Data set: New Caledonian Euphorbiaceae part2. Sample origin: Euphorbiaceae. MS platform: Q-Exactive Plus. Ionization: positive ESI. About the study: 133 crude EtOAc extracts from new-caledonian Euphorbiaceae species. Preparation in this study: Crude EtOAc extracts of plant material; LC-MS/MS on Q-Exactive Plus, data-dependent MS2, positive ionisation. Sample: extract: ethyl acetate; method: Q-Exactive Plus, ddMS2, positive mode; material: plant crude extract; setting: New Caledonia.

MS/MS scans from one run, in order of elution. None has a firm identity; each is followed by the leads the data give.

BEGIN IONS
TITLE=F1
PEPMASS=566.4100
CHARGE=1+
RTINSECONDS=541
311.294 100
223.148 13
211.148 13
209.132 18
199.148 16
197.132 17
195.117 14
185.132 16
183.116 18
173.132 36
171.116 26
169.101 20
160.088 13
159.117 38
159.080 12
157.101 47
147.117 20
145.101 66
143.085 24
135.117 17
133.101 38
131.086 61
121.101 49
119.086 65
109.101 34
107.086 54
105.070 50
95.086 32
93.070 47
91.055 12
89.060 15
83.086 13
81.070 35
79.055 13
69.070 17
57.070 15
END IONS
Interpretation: Low-mass fragments fit 173.132 C13H17+, 169.101 C13H13+, 159.117 C12H15+, 157.101 C12H13+, 147.117 C11H15+, 145.101 C11H13+, 143.085 C11H11+, 135.117 C10H15+, 133.101 C10H13+, 131.086 C10H11+, 119.086 C9H11+, 109.101 C8H13+, 107.086 C8H11+, 105.070 C8H9+, 95.086 C7H11+, 93.070 C7H9+, 91.055 C7H7+, 89.060 C4H9O2+, 83.086 C6H11+, 81.070 C6H9+, 79.055 C6H7+, 69.070 C5H9+, 57.070 C4H9+.

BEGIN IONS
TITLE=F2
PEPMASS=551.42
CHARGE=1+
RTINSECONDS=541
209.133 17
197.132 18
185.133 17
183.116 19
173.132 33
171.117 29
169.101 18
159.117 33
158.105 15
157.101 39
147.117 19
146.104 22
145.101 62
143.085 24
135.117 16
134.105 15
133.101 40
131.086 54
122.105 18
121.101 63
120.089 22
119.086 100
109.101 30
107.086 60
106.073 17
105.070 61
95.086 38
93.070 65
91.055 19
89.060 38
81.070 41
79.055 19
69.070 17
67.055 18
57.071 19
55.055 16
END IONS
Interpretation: Low-mass fragments fit 173.132 C13H17+, 171.117 C13H15+, 169.101 C13H13+, 159.117 C12H15+, 157.101 C12H13+, 147.117 C11H15+, 145.101 C11H13+, 143.085 C11H11+, 135.117 C10H15+, 133.101 C10H13+, 131.086 C10H11+, 119.086 C9H11+, 109.101 C8H13+, 107.086 C8H11+, 105.070 C8H9+, 95.086 C7H11+, 93.070 C7H9+, 91.055 C7H7+, 89.060 C4H9O2+, 81.070 C6H9+, 79.055 C6H7+, 69.070 C5H9+, 67.055 C5H7+, 57.071 C4H9+, 55.055 C4H7+. Possible markers: 91.055 (benzyl or tropylium), 89.060 (polyethylene glycol unit). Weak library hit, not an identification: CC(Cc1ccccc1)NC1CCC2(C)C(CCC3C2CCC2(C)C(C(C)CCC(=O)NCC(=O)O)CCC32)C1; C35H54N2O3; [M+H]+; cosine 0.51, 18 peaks.

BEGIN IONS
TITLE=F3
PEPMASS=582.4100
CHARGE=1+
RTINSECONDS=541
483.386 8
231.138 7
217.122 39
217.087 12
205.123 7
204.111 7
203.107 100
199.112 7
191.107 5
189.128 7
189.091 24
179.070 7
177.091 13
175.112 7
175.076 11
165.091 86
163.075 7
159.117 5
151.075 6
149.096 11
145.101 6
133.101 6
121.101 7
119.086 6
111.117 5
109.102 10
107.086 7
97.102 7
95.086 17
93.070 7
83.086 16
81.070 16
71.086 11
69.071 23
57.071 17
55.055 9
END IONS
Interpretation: Low-mass fragments fit 159.117 C12H15+, 149.096 C10H13O+, 145.101 C11H13+, 133.101 C10H13+, 119.086 C9H11+, 111.117 C8H15+, 109.102 C8H13+, 107.086 C8H11+, 97.102 C7H13+, 95.086 C7H11+, 93.070 C7H9+, 83.086 C6H11+, 81.070 C6H9+, 71.086 C5H11+, 69.071 C5H9+.
